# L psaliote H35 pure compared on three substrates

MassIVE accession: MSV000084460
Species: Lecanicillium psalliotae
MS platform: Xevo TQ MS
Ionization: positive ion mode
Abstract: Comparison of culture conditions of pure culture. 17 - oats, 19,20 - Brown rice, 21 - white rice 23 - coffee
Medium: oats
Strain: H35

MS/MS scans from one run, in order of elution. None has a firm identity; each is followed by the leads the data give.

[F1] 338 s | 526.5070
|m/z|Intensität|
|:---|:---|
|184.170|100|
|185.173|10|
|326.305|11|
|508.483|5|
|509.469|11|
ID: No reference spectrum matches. No confident formula.

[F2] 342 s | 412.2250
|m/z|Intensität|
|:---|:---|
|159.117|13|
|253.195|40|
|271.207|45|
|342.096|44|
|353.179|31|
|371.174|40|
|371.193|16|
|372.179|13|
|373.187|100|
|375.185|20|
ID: Tentative composition C21H35NO5P+. This scan alone may not settle the call. Some main peaks are unassigned, so the spectrum may be mixed.

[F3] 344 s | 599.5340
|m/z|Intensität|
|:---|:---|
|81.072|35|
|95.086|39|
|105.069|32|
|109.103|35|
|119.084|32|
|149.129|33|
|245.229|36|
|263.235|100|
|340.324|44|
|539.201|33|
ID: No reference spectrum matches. No confident formula. Small ions: 149.129 C6H17N2O2+, 95.086 C7H11+.

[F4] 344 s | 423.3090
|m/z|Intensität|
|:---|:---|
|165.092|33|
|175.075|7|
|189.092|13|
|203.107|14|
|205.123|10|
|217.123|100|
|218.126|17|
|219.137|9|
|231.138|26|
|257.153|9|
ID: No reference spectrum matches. No confident formula.

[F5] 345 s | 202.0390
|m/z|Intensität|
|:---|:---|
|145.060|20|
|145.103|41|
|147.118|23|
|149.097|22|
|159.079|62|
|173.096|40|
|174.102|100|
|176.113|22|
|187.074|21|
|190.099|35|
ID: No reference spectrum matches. No confident formula.

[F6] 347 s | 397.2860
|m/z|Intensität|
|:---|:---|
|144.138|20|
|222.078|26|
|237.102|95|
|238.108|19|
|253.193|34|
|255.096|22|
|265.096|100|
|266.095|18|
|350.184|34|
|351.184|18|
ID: Tentative composition C25H37N2O2+. This scan alone may not settle the call.

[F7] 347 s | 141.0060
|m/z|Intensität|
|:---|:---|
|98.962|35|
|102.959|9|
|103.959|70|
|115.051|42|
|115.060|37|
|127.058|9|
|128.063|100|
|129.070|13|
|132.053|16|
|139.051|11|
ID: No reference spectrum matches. No confident formula.

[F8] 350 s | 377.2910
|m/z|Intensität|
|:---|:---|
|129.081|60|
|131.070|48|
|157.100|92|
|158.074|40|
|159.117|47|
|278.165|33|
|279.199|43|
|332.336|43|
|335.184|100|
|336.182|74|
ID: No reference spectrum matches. No confident formula. Small ions: 159.117 C12H15+, 131.070 C6H11O3+.

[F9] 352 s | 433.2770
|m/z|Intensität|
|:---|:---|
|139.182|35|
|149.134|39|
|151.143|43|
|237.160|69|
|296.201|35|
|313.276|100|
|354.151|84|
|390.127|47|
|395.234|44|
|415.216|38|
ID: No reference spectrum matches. No confident formula.

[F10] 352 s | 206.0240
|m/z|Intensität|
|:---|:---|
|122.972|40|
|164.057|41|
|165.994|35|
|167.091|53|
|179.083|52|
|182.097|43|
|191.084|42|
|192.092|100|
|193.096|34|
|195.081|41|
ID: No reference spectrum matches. No confident formula.

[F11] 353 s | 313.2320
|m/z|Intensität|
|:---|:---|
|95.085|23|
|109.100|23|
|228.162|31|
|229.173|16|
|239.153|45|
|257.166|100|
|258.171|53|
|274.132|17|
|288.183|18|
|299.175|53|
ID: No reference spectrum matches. No confident formula. Small ions: 95.085 C7H11+.

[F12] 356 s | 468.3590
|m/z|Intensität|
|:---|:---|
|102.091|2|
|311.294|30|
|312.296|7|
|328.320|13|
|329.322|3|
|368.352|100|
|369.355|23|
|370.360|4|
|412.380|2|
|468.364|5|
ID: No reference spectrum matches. Candidate ion formulas, none certain: C29H46N3O2+ (score 0.32, explains 73%).

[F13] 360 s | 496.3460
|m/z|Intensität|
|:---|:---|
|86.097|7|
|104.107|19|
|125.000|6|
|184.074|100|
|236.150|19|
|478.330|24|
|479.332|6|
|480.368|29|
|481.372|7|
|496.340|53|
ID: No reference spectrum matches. No confident formula. Small ions: 104.107 C5H14NO+, 86.097 C5H12N+. Often a marker: 104.107 (choline); isomers are possible.

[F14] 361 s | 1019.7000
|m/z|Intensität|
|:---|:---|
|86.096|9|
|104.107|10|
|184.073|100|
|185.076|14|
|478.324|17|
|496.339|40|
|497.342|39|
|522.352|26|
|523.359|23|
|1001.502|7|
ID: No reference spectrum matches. No confident formula. Small ions: 104.107 C5H14NO+, 86.096 C5H12N+.

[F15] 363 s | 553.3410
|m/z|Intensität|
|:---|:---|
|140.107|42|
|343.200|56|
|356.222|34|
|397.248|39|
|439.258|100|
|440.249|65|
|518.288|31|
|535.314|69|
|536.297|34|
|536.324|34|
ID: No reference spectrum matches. No confident formula. Small ions: 140.107 C8H14NO+.

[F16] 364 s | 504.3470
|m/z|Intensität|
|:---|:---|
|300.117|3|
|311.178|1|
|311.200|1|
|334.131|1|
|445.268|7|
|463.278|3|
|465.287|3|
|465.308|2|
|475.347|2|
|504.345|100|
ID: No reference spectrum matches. No confident formula.

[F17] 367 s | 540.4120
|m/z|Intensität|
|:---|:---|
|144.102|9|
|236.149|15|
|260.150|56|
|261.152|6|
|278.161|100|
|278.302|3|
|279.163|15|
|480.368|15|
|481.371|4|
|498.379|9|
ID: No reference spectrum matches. Candidate ion formulas, none certain: C27H58NO9+ (score 0.65, explains 77%). Small ions: 144.102 C7H14NO2+.

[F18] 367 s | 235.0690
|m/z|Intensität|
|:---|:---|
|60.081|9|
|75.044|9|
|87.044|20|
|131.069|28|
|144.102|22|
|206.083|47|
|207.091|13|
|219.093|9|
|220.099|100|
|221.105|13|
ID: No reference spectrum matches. No confident formula. Small ions: 87.044 C4H7O2+, 75.044 C3H7O2+, 60.081 C3H10N+.

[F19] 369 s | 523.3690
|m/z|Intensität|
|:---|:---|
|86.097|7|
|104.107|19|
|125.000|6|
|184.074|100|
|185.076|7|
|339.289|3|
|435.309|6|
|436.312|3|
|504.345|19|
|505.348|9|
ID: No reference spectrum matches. No confident formula. Small ions: 104.107 C5H14NO+, 86.097 C5H12N+. Often a marker: 104.107 (choline); isomers are possible.

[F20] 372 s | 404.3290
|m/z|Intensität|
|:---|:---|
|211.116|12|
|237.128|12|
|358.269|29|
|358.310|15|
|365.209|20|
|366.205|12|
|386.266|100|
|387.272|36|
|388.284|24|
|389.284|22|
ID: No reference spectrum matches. No confident formula.

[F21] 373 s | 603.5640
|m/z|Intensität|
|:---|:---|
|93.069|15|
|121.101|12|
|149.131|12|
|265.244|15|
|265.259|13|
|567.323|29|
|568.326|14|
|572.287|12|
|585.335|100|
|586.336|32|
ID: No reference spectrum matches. No confident formula. Small ions: 121.101 C9H13+.

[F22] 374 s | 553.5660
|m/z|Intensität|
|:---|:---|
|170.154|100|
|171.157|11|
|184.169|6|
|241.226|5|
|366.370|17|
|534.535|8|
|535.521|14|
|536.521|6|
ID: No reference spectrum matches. Candidate ion formulas, none certain: C35H73N2O2+ (score 0.13, explains 40%).

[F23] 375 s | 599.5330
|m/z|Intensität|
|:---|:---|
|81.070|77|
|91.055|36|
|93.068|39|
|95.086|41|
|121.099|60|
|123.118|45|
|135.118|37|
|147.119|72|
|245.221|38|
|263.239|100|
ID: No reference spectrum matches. No confident formula. Small ions: 135.118 C10H15+, 95.086 C7H11+, 81.070 C6H9+.

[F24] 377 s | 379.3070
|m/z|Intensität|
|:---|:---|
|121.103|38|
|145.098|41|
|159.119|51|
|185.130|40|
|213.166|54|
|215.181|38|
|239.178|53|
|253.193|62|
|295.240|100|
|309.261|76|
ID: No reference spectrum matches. No confident formula.

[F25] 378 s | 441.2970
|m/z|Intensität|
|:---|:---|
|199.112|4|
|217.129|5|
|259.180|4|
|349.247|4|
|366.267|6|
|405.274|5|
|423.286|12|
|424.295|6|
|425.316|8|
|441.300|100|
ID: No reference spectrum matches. No confident formula. Losses from the precursor: H2O to 423.286.

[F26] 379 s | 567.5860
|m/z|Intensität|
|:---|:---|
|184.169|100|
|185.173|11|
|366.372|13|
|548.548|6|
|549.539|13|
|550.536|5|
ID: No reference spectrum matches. Candidate ion formulas, none certain: C36H75N2O2+ (score 0.15, explains 54%).

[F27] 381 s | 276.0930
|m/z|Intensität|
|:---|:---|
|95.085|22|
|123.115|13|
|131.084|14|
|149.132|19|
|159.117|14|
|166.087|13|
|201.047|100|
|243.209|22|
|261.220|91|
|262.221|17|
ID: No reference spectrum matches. No confident formula. Small ions: 166.087 C9H12NO2+.

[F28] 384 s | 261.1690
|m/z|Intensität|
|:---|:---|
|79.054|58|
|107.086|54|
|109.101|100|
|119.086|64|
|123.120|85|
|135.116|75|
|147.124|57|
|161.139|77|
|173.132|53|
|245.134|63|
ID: Tentative composition C13H25O5+. This spectrum alone may not be enough to confirm it.

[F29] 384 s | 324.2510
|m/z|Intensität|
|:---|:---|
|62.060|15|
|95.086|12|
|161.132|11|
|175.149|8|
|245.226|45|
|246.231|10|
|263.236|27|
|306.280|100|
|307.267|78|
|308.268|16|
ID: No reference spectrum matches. No confident formula. Small ions: 95.086 C7H11+, 62.060 C2H8NO+.

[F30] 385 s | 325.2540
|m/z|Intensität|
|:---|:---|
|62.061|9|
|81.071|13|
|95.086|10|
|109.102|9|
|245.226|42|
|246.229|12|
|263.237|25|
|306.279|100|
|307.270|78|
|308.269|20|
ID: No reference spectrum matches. No confident formula. Small ions: 109.102 C8H13+, 95.086 C7H11+, 81.071 C6H9+.

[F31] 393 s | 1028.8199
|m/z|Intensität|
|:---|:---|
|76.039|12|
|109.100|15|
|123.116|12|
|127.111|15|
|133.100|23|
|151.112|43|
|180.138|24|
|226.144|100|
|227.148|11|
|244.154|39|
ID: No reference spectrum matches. No confident formula. Small ions: 151.112 C10H15O+, 123.116 C9H15+, 76.039 C2H6NO2+.

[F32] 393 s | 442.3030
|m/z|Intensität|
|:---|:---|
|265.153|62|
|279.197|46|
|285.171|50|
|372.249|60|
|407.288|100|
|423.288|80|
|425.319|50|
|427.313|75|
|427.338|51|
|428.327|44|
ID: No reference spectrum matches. No confident formula.

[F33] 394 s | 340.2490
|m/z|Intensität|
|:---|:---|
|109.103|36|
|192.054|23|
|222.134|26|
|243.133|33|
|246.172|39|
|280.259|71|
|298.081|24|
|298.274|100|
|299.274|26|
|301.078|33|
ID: Tentative composition C19H34NO4+.

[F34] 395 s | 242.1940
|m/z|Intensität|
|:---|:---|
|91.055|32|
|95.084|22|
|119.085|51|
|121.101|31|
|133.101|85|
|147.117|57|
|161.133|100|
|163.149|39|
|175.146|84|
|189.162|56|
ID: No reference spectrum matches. No confident formula.
